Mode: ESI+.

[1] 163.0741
91.054|51 C7H7+ (loss of C3H4O2)
105.034|481 C7H5O+ (loss of C3H6O)
105.093|55
105.991|53
106.033|74
163.076|1000 C10H11O2+ (precursor)
Which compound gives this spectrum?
Ion formula probably C10H11O2+. Possibly formed in the source. tR 6.0 min.

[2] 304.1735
113.060|1000 C6H9O2+ (loss of C8H17NO4)
114.060|133
165.090|124 C10H13O2+ (loss of C4H13NO4)
237.080|112
245.192|129
285.098|103
287.190|90
289.239|120
302.204|107
304.173|120 C14H26NO6+ (precursor)
Best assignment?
Ion formula probably C14H26NO6+. This scan alone may not settle the call. tR 6.0 min.
Candidates for C14H22O6 [M+NH4]+, with the chance of each: C=C(C)C(=O)OCCOCCOCCOC(=O)C(=C)C 0.27; not listed 0.73

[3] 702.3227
105.033|35
163.075|1000 C10H11O2+
164.078|72
343.154|343 C20H23O5+
344.158|103
360.178|45
365.136|545
What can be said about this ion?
Ion formula probably C40H48NO10+. This ion alone may not settle the call. tR 6.1 min.

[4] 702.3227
105.033|47 C7H5O+
163.075|1000 C10H11O2+
164.078|81
343.154|371 C20H23O5+
344.156|127
360.179|55 C20H26NO5+
365.136|524
Best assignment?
Ion formula probably C40H48NO10+. This ion alone may not settle the call. tR 6.1 min.

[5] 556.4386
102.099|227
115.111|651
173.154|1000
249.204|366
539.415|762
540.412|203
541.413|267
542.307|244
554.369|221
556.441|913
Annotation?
Ion formula C28H62NO9+; adduct and structure open. This scan alone may not settle the call. tR 6.2 min.

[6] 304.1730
112.966|164
113.062|1000 C6H9O2+ (loss of C8H17NO4)
114.065|138
137.010|93
218.751|93
240.086|111
271.114|204
287.160|124
287.200|93
289.235|142
Identity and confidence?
Ion C14H26NO6+, likely [M+NH4]+ of C14H22O6; structure open. This scan alone may not settle the call. tR 6.2 min.
Candidates for C14H22O6 [M+NH4]+, with the chance of each: C=C(C)C(=O)OCCOCCOCCOC(=O)C(=C)C 0.40; CC=CC(=O)OCCOCCOCCOC(=O)C=CC 0.03; not listed 0.57

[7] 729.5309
131.107|1000 C7H15O2+
189.147|679 C10H21O3+
207.157|130 C10H23O4+
247.159|112
247.191|127 C13H27O4+
305.234|277 C16H33O5+
323.238|107 C23H31O+
401.151|115
661.448|125
662.456|173
Best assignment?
Ion C37H77O13+, likely [M+H]+ of C37H76O13; structure open. Class: Organooxygen compounds. This scan alone may not settle the call. tR 6.3 min.
Candidates for C37H76O13 [M+H]+, with the chance of each: COC(C)COC(C)COC(C)COC(C)COC(C)COC(C)COC(C)COC(C)COC(C)COC(C)COC(C)COC(C)CO 0.15; COC(C)COC(C)COC(C)COC(C)COC(C)COC(C)COC(C)COC(C)COC(C)COC(C)COC(C)COOC(C)C 0.05; COCC(C)OCC(C)OCC(C)OCC(C)OCC(C)OCC(C)OCC(C)OCC(C)OCC(C)OCC(C)OCC(C)OCC(C)O (in silico) 0.03; not listed 0.77

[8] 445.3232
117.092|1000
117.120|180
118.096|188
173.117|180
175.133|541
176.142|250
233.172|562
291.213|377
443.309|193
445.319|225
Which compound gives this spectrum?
Not annotated. tR 6.3 min.

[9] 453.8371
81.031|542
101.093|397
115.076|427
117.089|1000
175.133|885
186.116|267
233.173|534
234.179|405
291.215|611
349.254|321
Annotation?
Unknown. tR 6.4 min.

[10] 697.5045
99.081|334 C6H11O+
115.076|166 C6H11O2+
117.091|116 C6H13O2+
157.122|1000 C9H17O2+
158.123|117
159.136|136
175.132|165 C9H19O3+
215.164|555 C12H23O3+
233.174|177 C12H25O4+
273.206|125 C15H29O4+
Annotation?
Ion formula probably C36H73O12+. tR 6.5 min.
Candidates, with the chance of each: C=CCOCC(C)OCC(C)OCC(C)OCC(C)OCC(C)OCC(C)OCC(C)OCC(C)OCC(C)OCC(C)OCC(C)O as [M+H]+ (in silico) 0.13; PPG (12), CC(O)COC(C)COC(C)COC(C)COC(C)COC(C)COC(C)COC(C)COC(C)COC(C)COC(C)COC(C)CO as [M+H-H2O]+ 0.03; C=CCOC(C)COC(C)COC(C)COC(C)COC(C)COC(C)COC(C)COC(C)COC(C)COC(C)COC(C)CO as [M+H]+ (in silico) 0.03; not listed 0.81

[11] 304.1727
85.100|172 C6H13+
111.117|156 C8H15+ (loss of C6H11NO6)
113.059|1000 C6H9O2+ (loss of C8H17NO4)
114.068|167
183.104|183
211.199|124
231.207|156
244.163|151
287.199|134
294.057|156
Which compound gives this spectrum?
Ion C14H26NO6+, likely [M+NH4]+ of C14H22O6; structure open. This scan alone may not settle the call. tR 6.5 min.
Candidates for C14H22O6 [M+NH4]+, with the chance of each: C=C(C)C(=O)OCCOCCOCCOC(=O)C(=C)C 0.40; CC=CC(=O)OCCOCCOCCOC(=O)C=CC 0.03; not listed 0.57

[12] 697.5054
99.081|263 C6H11O+
101.096|78 C6H13O+
115.075|103 C6H11O2+
117.091|106 C6H13O2+
157.122|1000 C9H17O2+
158.125|104
175.132|86 C9H19O3+
215.163|392 C12H23O3+
273.205|98 C15H29O4+
697.509|77 C36H73O12+ (precursor)
Which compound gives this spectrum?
Ion formula probably C36H73O12+. tR 6.5 min.

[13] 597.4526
101.099|109
115.076|88 C6H11O2+
115.111|598 C7H15O+
117.091|124 C6H13O2+
173.153|1000 C10H21O2+
174.159|84
175.130|201
231.193|301
289.241|102 C16H33O4+
597.455|282 C31H65O10+ (precursor)
What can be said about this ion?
Ion C31H65O10+, likely [M+H]+ of C31H64O10; structure open. Class: Organooxygen compounds. tR 6.5 min.
Candidates for C31H64O10 [M+H]+, with the chance of each: CCCCOC(C)COC(C)COC(C)COC(C)COC(C)COC(C)COC(C)COC(C)COC(C)CO 0.16; CCCCOCC(C)OCC(C)OCC(C)OCC(C)OCC(C)OCC(C)OCC(C)OCC(C)OCC(C)O 0.15; not listed 0.69

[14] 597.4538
101.096|150 C6H13O+
115.112|1000 C7H15O+
117.091|221 C6H13O2+
173.153|891 C10H21O2+
174.157|149
175.131|91 C9H19O3+
231.194|363 C13H27O3+
233.174|82 C12H25O4+
289.240|87 C16H33O4+
597.456|95 C31H65O10+ (precursor)
Which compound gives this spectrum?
Ion C31H65O10+, likely [M+H]+ of C31H64O10; structure open. Class: Organooxygen compounds. tR 6.5 min.
Candidates for C31H64O10 [M+H]+, with the chance of each: CCCCOC(C)COC(C)COC(C)COC(C)COC(C)COC(C)COC(C)COC(C)COC(C)CO 0.16; CCCCOCC(C)OCC(C)OCC(C)OCC(C)OCC(C)OCC(C)OCC(C)OCC(C)OCC(C)O 0.15; not listed 0.69

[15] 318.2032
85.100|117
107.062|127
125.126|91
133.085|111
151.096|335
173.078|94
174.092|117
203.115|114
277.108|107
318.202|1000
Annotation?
Fragments with one fitting formula: 85.100 C6H13+. tR 6.6 min.

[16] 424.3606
89.059|114
133.084|154
177.108|78
239.148|250 C10H23O6+ (loss of C12H27N)
257.245|99
407.219|43
407.248|48
407.337|1000 C22H47O6+ (loss of NH3)
408.340|222
424.363|133 C22H50NO6+ (precursor)
Which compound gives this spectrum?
Likely Laureth-5, CCCCCCCCCCCCOCCOCCOCCOCCOCCO or a close isomer (C22H46O6, [M+NH4]+). Class: Organooxygen compounds. tR 6.7 min.
Candidates for C22H46O6 [M+NH4]+, with the chance of each: Laureth-5, CCCCCCCCCCCCOCCOCCOCCOCCOCCO 0.77; CCCCCCCCC(C)CCOCCOCCOCCOCCOCCO 0.03; not listed 0.20

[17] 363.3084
89.059|320
97.101|206 C7H13+
111.115|191
133.085|938
169.192|177
177.110|338
195.124|904 C8H19O5+ (loss of C12H24)
196.124|246
213.220|177 C14H29O+ (loss of C6H14O4)
363.309|1000 C20H43O5+ (precursor)
Annotation?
Tentatively 3,6,9,12-Tetraoxatetracosan-1-ol, CCCCCCCCCCCCOCCOCCOCCOCCO or a related isomer (C20H42O5, [M+H]+). Class: Organooxygen compounds. tR 6.7 min.
Candidates for C20H42O5 [M+H]+, with the chance of each: 3,6,9,12-Tetraoxatetracosan-1-ol, CCCCCCCCCCCCOCCOCCOCCOCCO 0.22; not listed 0.78

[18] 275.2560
85.100|207 C6H13+ (loss of C10H22O3)
89.059|678
90.074|98
107.069|1000 C4H11O3+ (loss of C12H24)
109.075|118
113.123|124
169.194|101 C12H25+ (loss of C4H10O3)
232.050|86
233.074|89
275.257|213 C16H35O3+ (precursor)
What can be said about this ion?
Ion C16H35O3+, likely [M+H]+ of C16H34O3; structure open. This scan alone may not settle the call. tR 6.7 min.
Candidates for C16H34O3 [M+H]+, with the chance of each: 2-(2-dodecoxyethoxy)ethanol, CCCCCCCCCCCCOCCOCCO 0.32; not listed 0.68

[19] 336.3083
89.060|423
108.071|169
135.091|174
151.096|380 C6H15O4+ (loss of C12H27N)
151.120|146
179.132|174
235.173|169
316.138|127
319.283|1000 C18H39O4+ (loss of NH3)
320.279|258 C17H38NO4+ (loss of CH4)
Annotation?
Ion formula C18H42NO4+; adduct and structure open. Class: Organooxygen compounds. This scan alone may not settle the call. tR 6.7 min.

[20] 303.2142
89.025|583 C3H5O3+
99.006|245
113.040|209 C9H5+ (loss of C7H26O5)
113.059|1000 C6H9O2+ (loss of C10H22O3)
145.085|806 C7H13O3+ (loss of C9H18O2)
145.124|252 C8H17O2+ (loss of C8H14O3)
191.084|237
224.119|209
258.232|194
303.211|216
Annotation?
Ion formula probably C16H31O5+. This scan alone may not settle the call. tR 6.7 min.
Candidates for C16H30O5 [M+H]+, with the chance of each: dibutyl 2-butoxybutanedioate, CCCCOC(=O)CC(OCCCC)C(=O)OCCCC 0.08; dibutyl 2-ethoxyhexanedioate, CCCCOC(=O)CCCC(OCC)C(=O)OCCCC 0.03; not listed 0.89

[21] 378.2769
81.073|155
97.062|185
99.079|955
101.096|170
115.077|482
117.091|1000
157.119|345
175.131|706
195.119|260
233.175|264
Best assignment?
Unknown. tR 6.8 min.

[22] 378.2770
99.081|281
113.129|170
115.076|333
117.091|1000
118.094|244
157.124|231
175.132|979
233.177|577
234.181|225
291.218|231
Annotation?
Fragments with one fitting formula: 157.124 C9H17O2+. tR 6.8 min.

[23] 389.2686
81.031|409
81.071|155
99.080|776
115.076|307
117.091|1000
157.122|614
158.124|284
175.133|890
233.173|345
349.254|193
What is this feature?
Fragments with one fitting formula: 81.071 C6H9+. tR 6.8 min.

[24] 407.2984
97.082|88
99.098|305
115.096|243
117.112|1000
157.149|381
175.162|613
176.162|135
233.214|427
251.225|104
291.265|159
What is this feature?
Ion formula probably C21H43O7+. This scan alone may not settle the call. Much of the strong signal is not assigned to this ion. tR 7.0 min.

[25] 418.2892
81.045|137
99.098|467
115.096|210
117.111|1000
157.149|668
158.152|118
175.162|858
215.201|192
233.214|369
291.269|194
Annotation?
Fragments with one fitting formula: 115.096 C4H11N4+, 81.045 C4H5N2+. tR 7.0 min.

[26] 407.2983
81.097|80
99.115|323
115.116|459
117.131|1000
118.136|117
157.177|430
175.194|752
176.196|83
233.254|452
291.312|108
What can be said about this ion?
Ion formula probably C21H43O7+. This scan alone may not settle the call. Much of the strong signal is not assigned to this ion. tR 7.0 min.

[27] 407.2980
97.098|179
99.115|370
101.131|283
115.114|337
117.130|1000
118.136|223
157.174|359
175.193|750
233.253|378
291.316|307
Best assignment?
Ion formula probably C21H43O7+. This scan alone may not settle the call. Much of the strong signal is not assigned to this ion. tR 7.1 min.

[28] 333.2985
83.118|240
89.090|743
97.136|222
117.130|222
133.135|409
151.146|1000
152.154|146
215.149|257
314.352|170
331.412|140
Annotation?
Ion formula probably C19H41O4+. This scan alone may not settle the call. Much of the strong signal is not assigned to this ion. tR 7.1 min.

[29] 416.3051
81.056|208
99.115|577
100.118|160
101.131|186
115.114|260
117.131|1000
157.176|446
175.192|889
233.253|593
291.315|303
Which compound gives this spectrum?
Fragments with one fitting formula: 101.131 C7H17+. tR 7.1 min.

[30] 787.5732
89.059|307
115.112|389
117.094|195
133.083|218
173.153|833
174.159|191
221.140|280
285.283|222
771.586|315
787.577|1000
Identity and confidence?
Ion formula probably C40H83O14+. This scan alone may not settle the call. tR 7.2 min.

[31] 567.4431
89.062|220
133.086|610 C6H13O3+
171.071|239
177.111|440 C8H17O4+
267.183|251 C12H27O6+
283.174|302 C12H27O7+
329.311|251
371.225|497 C16H35O9+ (loss of C14H28)
549.430|214 C30H61O8+ (loss of H2O)
567.446|1000 C30H63O9+ (precursor)
Identity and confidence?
Ion formula probably C30H63O9+. tR 7.3 min.
Candidates for C30H62O9 [M+H]+, with the chance of each: CCCCCCCCCCCCCCOCCOCCOCCOCCOCCOCCOCCOCCO 0.43; CC(C)(C)OCCCCCCCCCCCCOCCOCCOCCOCCOCCOCCOCCO 0.04; not listed 0.53

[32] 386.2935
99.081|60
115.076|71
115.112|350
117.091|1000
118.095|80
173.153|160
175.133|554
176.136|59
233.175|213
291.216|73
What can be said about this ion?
Tentative formulas, best first: C21H40NO5+ (score 0.22, explains 81%). tR 7.4 min.

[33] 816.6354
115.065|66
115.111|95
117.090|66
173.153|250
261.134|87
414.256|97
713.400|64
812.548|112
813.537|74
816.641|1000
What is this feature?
No annotation. tR 7.4 min.

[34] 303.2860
85.100|80 C6H13+
89.061|657
97.101|93 C7H13+
107.071|1000 C4H11O3+ (loss of C14H28)
109.076|93
127.150|80
128.151|83
155.179|90 C11H23+ (loss of C7H16O3)
197.220|150
280.897|103
What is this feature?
Tentatively 2-(2-tetradecoxyethoxy)ethanol, CCCCCCCCCCCCCCOCCOCCO or a related isomer (C18H38O3, [M+H]+). tR 7.4 min.
Candidates for C18H38O3 [M+H]+, with the chance of each: 2-(2-tetradecoxyethoxy)ethanol, CCCCCCCCCCCCCCOCCOCCO 0.50; not listed 0.50

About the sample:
Species: Homo sapiens
MS platform: maXis
Preparation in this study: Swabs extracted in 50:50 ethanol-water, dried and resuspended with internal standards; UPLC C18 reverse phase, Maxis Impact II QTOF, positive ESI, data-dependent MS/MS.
Sample: time: Week 3; clinical group: healthy; material: skin swab, armpit; method: reverse phase C18, positive ESI, Maxis Impact II
Title: Lululemon clothes study
